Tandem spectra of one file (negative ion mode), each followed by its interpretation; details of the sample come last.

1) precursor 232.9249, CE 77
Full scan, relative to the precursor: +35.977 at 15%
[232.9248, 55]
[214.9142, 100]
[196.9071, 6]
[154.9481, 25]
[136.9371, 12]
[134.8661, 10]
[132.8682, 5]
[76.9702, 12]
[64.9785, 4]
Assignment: Likely inorganic or metal-containing ion. Estimated probability 0.80. RT 16.1 min.

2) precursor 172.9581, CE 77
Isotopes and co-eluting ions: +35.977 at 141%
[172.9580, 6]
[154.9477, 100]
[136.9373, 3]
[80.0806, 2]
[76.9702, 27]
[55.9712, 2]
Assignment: Ion formula probably C2H5O5S2-. This scan alone may not settle the call. Estimated probability 0.88. RT 16.1 min.
Peak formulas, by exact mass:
  m/z 172.9580 precursor
  m/z 154.9477 C2H3O4S2-
  m/z 76.9702 CHO2S-

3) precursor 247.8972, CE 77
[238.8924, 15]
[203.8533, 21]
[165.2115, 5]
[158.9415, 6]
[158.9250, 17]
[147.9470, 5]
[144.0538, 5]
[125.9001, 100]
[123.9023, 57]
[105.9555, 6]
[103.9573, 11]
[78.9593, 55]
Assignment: Likely inorganic or metal-containing ion. Estimated probability 0.80. The spectrum may be mixed. RT 16.1 min.

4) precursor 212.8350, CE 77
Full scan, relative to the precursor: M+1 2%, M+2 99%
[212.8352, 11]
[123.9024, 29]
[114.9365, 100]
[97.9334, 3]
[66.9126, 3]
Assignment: Likely inorganic or metal-containing ion. Estimated probability 0.65. RT 16.1 min.

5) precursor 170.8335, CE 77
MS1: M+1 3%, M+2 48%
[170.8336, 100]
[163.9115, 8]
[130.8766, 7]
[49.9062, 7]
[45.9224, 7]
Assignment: Likely inorganic or metal-containing ion. Estimated probability 0.65. RT 16.2 min.

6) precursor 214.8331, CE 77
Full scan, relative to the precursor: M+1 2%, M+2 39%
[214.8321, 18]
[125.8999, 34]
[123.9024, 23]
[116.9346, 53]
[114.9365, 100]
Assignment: Likely inorganic or metal-containing ion. Estimated probability 0.80. RT 16.2 min.

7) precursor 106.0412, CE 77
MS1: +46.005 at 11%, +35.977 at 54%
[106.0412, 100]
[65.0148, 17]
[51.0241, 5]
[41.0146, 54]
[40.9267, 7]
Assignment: Ion formula probably C5H4N3-. Estimated probability 0.55. RT 16.2 min.
Peak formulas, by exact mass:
  m/z 106.0412 precursor
  m/z 65.0148 C3HN2-
  m/z 51.0241 C4H3-

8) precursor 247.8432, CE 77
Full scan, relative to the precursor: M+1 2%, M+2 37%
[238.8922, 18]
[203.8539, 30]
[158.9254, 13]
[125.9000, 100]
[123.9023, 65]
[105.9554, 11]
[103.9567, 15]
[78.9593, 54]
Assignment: Likely inorganic or metal-containing ion. Estimated probability 0.80. RT 16.2 min.

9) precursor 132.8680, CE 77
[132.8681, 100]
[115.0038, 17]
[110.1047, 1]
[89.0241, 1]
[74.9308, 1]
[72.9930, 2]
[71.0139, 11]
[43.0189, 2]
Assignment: No annotation. RT 16.2 min.

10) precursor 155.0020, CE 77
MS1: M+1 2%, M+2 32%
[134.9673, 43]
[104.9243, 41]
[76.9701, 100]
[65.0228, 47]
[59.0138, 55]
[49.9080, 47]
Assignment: Ion formula probably C3H7O5S-. RT 16.2 min.

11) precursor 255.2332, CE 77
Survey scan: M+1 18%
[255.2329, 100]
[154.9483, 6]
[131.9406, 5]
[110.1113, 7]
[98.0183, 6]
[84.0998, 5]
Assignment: Ion formula probably C16H31O2-. RT 16.2 min.

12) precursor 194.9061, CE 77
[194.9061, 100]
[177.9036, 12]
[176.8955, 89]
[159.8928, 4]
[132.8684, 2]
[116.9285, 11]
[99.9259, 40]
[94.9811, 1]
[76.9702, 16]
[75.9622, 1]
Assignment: Likely inorganic or metal-containing ion. Estimated probability 0.80. RT 16.2 min.

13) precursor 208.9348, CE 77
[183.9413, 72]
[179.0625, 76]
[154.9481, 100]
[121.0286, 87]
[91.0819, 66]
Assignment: Ion formula probably C5H3Cl2N2OS-. This scan alone may not settle the call. Some main peaks are unassigned, so the spectrum may be mixed. RT 16.2 min.

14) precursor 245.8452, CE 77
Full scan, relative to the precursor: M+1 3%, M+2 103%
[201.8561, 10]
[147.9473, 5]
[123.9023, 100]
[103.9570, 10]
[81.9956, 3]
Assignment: Likely inorganic or metal-containing ion. Estimated probability 0.80. RT 16.2 min.

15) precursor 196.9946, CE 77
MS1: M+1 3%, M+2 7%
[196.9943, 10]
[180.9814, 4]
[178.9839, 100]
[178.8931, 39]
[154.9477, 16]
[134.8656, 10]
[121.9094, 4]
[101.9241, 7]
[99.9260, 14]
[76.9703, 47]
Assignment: Likely inorganic or metal-containing ion. Estimated probability 0.80. RT 16.2 min.

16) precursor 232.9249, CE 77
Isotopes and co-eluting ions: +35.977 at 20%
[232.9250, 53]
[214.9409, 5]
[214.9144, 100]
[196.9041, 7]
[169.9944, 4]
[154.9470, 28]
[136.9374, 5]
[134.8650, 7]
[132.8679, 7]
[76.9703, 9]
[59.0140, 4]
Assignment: Likely inorganic or metal-containing ion. Estimated probability 0.80. RT 16.2 min.

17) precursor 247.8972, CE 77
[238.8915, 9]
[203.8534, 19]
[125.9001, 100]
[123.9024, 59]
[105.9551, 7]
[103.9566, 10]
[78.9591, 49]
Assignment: Likely inorganic or metal-containing ion. Estimated probability 0.80. The spectrum may be mixed. RT 16.2 min.

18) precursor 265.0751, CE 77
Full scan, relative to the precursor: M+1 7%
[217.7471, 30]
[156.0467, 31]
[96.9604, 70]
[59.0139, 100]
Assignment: Ion formula probably C10H17O6S-. Estimated probability 0.52. RT 16.2 min.
Peak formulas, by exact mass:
  m/z 96.9604 HO4S-
  m/z 59.0139 C2H3O2-

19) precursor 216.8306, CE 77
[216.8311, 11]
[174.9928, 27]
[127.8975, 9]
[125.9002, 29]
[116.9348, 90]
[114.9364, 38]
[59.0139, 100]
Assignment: Likely inorganic or metal-containing ion. Estimated probability 0.80. The spectrum may be mixed. RT 16.2 min.

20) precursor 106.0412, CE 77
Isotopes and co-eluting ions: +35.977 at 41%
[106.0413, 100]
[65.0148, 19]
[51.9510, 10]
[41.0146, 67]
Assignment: Likely formula C5H5N3 ([M-H]-, ion C5H4N3-). This scan alone may not settle the call. Estimated probability 0.83. RT 16.2 min.
Peak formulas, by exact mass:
  m/z 106.0413 precursor
  m/z 65.0148 C3HN2-

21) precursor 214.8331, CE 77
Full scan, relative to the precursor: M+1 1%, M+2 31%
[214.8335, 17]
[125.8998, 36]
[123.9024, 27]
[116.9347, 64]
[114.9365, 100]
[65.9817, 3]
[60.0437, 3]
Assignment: Likely inorganic or metal-containing ion. Estimated probability 0.80. RT 16.2 min.

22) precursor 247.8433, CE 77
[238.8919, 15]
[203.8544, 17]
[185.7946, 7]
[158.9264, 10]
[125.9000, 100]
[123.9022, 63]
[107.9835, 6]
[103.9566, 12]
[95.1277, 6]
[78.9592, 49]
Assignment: Likely inorganic or metal-containing ion. Estimated probability 0.80. RT 16.2 min.

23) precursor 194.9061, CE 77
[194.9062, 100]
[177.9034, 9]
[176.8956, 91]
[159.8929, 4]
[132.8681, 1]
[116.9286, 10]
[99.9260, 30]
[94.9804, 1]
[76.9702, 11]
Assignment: Likely inorganic or metal-containing ion. Estimated probability 0.80. RT 16.2 min.

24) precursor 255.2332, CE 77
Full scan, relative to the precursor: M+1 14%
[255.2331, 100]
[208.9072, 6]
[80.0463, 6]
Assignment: Composition C16H31O2-; not identified further. This scan alone may not settle the call. RT 16.2 min.

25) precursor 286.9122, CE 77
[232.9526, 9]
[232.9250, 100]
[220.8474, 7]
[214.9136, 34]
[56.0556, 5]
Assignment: Likely inorganic or metal-containing ion. Estimated probability 0.65. RT 16.2 min.

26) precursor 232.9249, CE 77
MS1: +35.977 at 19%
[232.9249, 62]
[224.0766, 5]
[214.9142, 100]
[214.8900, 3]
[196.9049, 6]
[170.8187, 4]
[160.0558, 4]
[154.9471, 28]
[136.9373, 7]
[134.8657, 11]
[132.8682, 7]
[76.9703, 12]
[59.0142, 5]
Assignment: Likely inorganic or metal-containing ion. Estimated probability 0.80. RT 16.2 min.

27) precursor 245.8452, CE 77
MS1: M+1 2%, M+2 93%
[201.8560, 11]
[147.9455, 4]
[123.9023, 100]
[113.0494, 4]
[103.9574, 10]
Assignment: Likely inorganic or metal-containing ion. Estimated probability 0.80. RT 16.2 min.

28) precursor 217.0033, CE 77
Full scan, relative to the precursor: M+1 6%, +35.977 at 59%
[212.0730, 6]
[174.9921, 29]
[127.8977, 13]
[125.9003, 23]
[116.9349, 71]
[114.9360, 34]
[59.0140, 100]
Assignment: Mass differences fit C2H2O to 174.9921. RT 16.2 min.

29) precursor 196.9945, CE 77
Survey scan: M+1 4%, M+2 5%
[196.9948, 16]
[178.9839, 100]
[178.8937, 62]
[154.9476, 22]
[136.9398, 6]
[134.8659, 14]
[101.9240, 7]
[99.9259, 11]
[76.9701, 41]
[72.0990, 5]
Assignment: Likely inorganic or metal-containing ion. Estimated probability 0.80. RT 16.2 min.

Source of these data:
Mass spectrometer: Thermo Orbitrap Exploris 240
Sample: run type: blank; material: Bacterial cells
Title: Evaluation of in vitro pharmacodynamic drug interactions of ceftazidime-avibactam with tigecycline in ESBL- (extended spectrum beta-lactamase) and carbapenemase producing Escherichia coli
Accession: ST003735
